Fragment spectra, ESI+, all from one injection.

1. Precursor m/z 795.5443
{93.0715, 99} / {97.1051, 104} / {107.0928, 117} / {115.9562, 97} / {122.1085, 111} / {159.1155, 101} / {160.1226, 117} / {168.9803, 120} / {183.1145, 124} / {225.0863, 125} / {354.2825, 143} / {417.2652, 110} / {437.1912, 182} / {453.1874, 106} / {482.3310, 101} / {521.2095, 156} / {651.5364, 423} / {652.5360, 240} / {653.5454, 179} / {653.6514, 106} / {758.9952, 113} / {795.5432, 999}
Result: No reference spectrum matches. No formula scored well. It comes off at 6.5 min.

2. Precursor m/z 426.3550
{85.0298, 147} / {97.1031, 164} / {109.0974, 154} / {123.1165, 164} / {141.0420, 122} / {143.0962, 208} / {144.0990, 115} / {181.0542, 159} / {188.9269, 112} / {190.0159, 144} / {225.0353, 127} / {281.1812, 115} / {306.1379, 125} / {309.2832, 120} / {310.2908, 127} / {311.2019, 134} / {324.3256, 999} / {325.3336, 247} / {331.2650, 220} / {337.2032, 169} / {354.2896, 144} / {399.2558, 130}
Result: Tentative composition C25H48NO4+. A better scan would help confirm this. It comes off at 7.5 min.

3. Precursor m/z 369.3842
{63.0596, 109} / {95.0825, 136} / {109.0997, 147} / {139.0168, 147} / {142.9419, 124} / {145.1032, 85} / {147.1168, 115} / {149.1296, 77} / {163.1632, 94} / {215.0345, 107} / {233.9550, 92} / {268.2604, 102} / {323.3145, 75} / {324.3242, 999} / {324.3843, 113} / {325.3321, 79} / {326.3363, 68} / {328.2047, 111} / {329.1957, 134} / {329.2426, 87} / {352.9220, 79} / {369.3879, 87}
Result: Ion formula C23H49N2O+; adduct and structure open. A better scan would help confirm this. It comes off at 7.8 min.

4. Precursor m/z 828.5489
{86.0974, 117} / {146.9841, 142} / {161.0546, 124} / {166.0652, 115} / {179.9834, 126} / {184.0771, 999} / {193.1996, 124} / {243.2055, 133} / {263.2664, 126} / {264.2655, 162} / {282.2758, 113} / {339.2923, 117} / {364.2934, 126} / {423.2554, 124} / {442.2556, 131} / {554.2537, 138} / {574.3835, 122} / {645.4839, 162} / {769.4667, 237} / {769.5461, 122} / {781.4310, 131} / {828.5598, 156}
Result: Tentative composition C46H80NNaO8P+. This ion alone may not settle the call. It comes off at 8.2 min.

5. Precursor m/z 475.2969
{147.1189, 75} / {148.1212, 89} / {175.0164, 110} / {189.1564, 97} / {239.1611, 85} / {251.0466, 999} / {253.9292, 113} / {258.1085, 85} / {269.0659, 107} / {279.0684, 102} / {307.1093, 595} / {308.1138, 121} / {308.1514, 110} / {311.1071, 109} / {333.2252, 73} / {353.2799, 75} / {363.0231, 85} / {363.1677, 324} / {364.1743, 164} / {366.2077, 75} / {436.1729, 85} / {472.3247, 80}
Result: Fragments: 307.1093 C16H20O4P+, 251.0466 C12H12O4P+, 175.0164 C6H8O4P+. Likely formula C28H43O4P ([M+H]+, ion C28H44O4P+). Likely class: Organic phosphoric acids and derivatives. (p = 0.79). It comes off at 8.7 min.
Candidates for C28H43O4P [M+H]+, with the chance of each: bis(4-tert-butylphenyl) 2-ethylhexyl phosphate, CCCCC(CC)COP(=O)(Oc1ccc(C(C)(C)C)cc1)Oc1ccc(C(C)(C)C)cc1 (0.20); CC(C)(C)CC(C)(C)c1ccc(OP(=O)(O)Oc2ccc(C(C)(C)CC(C)(C)C)cc2)cc1 (0.20); 2-hexyldecyl diphenyl phosphate, CCCCCCCCC(CCCCCC)COP(=O)(Oc1ccccc1)Oc1ccccc1 (0.06); other (0.54)

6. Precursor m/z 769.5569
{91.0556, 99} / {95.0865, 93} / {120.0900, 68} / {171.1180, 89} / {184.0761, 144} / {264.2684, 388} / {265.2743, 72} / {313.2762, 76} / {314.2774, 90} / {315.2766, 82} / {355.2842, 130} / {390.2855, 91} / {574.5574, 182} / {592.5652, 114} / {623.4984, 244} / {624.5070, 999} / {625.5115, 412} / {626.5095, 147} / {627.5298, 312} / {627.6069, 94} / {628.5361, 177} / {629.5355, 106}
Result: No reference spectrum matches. No formula scored well. Neutral losses: C2H8NO4P to 628.5361, C6H10O4 to 623.4984. Low-mass fragments fit 95.0865 C7H11+. It comes off at 9.0 min.

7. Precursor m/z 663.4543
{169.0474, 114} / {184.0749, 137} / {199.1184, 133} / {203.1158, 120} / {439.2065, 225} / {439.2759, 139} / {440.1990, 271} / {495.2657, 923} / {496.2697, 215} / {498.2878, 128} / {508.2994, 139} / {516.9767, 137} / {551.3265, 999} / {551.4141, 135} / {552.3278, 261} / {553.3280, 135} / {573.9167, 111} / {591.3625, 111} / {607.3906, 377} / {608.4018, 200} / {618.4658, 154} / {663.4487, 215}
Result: Fragments: 607.3906 C38H56O4P+, 551.3265 C34H48O4P+, 495.2657 C30H40O4P+. [M+H]+ of C42H63O4P; probably Tris(2,4-di-tert-butylphenyl)phosphate, CC(C)(C)c1ccc(OP(=O)(Oc2ccc(C(C)(C)C)cc2C(C)(C)C)Oc2ccc(C(C)(C)C)cc2C(C)(C)C)c(C(C)(C)C)c1 or a near isomer. Likely class: Organic phosphoric acids and derivatives. (p = 0.75). It comes off at 9.5 min.
Candidates for C42H63O4P [M+H]+, with the chance of each: Tris(2,4-di-tert-butylphenyl)phosphate, CC(C)(C)c1ccc(OP(=O)(Oc2ccc(C(C)(C)C)cc2C(C)(C)C)Oc2ccc(C(C)(C)C)cc2C(C)(C)C)c(C(C)(C)C)c1 (0.43); tris(2,6-ditert-butylphenyl) phosphate, CC(C)(C)c1cccc(C(C)(C)C)c1OP(=O)(Oc1c(C(C)(C)C)cccc1C(C)(C)C)Oc1c(C(C)(C)C)cccc1C(C)(C)C (0.04); tris(2,5-ditert-butylphenyl) phosphate, CC(C)(C)c1ccc(C(C)(C)C)c(OP(=O)(Oc2cc(C(C)(C)C)ccc2C(C)(C)C)Oc2cc(C(C)(C)C)ccc2C(C)(C)C)c1 (0.03); other (0.50)

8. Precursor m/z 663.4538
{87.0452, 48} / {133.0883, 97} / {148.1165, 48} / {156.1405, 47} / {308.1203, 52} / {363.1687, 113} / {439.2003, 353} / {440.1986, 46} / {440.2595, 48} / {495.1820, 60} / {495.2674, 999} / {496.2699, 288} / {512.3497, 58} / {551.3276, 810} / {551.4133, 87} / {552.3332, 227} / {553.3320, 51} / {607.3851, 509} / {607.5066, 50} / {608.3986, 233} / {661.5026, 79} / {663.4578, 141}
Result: Fragments: 551.3276 C34H48O4P+, 495.2674 C30H40O4P+. Likely Tris(2,4-di-tert-butylphenyl)phosphate, CC(C)(C)c1ccc(OP(=O)(Oc2ccc(C(C)(C)C)cc2C(C)(C)C)Oc2ccc(C(C)(C)C)cc2C(C)(C)C)c(C(C)(C)C)c1 (C42H63O4P, [M+H]+). Likely class: Organic phosphoric acids and derivatives. (p = 0.80). It comes off at 9.7 min.
Candidates for C42H63O4P [M+H]+, with the chance of each: Tris(2,4-di-tert-butylphenyl)phosphate, CC(C)(C)c1ccc(OP(=O)(Oc2ccc(C(C)(C)C)cc2C(C)(C)C)Oc2ccc(C(C)(C)C)cc2C(C)(C)C)c(C(C)(C)C)c1 (0.80); other (0.20)

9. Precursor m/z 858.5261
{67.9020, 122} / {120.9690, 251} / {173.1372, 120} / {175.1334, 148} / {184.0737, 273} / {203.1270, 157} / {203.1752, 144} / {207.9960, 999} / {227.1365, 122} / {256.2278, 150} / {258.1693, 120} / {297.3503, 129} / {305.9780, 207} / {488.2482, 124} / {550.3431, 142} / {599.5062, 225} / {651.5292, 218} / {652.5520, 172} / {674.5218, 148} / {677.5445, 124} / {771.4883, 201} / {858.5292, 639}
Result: Tentative composition C46H78NNaO10P+. A better scan would help confirm this. (p = 0.80). It comes off at 9.9 min.

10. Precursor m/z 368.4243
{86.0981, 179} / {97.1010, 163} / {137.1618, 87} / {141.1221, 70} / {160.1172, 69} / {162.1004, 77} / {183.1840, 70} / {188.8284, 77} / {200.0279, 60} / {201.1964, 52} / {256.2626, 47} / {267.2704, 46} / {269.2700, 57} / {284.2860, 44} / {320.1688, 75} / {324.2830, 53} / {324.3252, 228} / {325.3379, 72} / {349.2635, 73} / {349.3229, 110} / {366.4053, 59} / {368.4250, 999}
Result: Tentative composition C25H54N+. A better scan would help confirm this. It comes off at 10.6 min.

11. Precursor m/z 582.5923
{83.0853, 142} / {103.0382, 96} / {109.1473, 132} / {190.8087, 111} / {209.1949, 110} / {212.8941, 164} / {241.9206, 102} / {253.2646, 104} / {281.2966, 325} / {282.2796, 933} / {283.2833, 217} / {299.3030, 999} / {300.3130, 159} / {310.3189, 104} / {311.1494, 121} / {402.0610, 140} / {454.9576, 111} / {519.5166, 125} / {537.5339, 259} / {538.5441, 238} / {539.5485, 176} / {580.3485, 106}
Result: Ion formula C36H76N3O2+; adduct and structure open. This ion alone may not settle the call. It comes off at 10.7 min.

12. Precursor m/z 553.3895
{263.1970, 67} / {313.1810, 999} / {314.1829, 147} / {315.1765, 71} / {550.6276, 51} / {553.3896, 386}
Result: Main product ions: 313.1810 C15H30NaO3S+, 263.1970 C15H28NaO2+. Likely formula C30H58O5S ([M+Na]+, ion C30H58NaO5S+). (p = 0.70). It comes off at 11.0 min.
Candidates for C30H58O5S [M+Na]+, with the chance of each: Didodecyl 3,3'-sulphinylbispropionate, CCCCCCCCCCCCOC(=O)CC[S+]([O-])CCC(=O)OCCCCCCCCCCCC (0.37); other (0.63)

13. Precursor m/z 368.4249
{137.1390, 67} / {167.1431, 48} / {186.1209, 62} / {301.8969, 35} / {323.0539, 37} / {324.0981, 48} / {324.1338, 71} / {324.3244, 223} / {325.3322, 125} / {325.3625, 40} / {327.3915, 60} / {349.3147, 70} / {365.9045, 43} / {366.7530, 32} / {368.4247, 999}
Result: Tentative composition C25H54N+. A better scan would help confirm this. It comes off at 11.1 min.

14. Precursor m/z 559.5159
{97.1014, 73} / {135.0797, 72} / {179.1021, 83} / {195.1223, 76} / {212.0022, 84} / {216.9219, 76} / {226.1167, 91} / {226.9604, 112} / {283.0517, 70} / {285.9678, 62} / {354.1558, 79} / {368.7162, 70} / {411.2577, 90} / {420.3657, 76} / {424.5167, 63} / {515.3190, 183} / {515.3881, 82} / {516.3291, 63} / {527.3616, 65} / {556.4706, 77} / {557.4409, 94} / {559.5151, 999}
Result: Tentative composition C34H68N2NaO2+. This ion alone may not settle the call. It comes off at 11.2 min.

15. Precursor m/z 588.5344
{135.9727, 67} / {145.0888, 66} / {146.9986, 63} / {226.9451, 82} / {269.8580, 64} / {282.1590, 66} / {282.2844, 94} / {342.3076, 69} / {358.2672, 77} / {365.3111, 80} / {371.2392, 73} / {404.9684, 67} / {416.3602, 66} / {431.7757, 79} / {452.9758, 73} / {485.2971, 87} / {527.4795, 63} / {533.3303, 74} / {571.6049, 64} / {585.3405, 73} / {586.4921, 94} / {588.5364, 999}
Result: Tentative composition C36H71NNaO3+. This ion alone may not settle the call. It comes off at 11.5 min.

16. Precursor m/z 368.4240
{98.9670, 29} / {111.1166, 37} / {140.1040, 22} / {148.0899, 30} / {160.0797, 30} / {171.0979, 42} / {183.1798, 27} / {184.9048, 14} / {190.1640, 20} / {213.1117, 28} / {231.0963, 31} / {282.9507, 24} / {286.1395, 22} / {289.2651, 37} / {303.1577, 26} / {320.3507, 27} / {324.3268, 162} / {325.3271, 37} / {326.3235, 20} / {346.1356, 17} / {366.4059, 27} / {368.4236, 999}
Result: Tentative composition C25H54N+. A better scan would help confirm this. It comes off at 12.7 min.

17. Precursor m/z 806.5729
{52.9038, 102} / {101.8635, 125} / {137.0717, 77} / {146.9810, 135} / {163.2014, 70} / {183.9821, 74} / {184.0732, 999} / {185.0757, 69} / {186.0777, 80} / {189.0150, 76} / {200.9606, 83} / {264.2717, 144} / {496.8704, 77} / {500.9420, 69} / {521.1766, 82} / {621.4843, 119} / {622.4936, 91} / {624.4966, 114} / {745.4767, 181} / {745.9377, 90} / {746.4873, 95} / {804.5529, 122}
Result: A weak lead: PC 38:6, C46H80NO8P, [M+H]+. A better scan would help confirm this. (p = 0.67). It comes off at 13.2 min.

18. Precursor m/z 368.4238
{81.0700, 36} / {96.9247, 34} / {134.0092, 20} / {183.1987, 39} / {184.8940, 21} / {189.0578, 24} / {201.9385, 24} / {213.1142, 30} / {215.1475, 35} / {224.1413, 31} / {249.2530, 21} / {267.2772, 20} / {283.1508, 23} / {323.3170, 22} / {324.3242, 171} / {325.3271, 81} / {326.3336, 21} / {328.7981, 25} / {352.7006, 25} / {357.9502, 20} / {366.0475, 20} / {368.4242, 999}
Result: Tentative composition C25H54N+. A better scan would help confirm this. It comes off at 13.2 min.

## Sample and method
Organism or sample type: Mus musculus
Mass spectrometer: maXis
Preparation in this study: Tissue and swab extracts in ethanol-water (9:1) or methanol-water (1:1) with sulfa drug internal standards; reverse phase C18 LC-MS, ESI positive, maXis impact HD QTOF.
Sex: female
Method: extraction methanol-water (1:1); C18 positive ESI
Genotype: germ free
Extract: methanol-water (1:1)
Health: healthy
Data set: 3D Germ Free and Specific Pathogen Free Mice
